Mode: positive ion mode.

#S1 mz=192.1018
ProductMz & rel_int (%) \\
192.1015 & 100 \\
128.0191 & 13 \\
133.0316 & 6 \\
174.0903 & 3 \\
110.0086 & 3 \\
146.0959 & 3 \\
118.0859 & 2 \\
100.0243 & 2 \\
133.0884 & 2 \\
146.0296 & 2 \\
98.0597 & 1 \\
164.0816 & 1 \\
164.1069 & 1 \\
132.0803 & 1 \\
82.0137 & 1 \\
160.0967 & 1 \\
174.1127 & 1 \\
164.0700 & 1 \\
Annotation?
Small ions: 164.1069 C10H14NO+, 146.0959 C10H12N+, 132.0803 C9H10N+, 98.0597 C5H8NO+. Observed at 0.9 min.
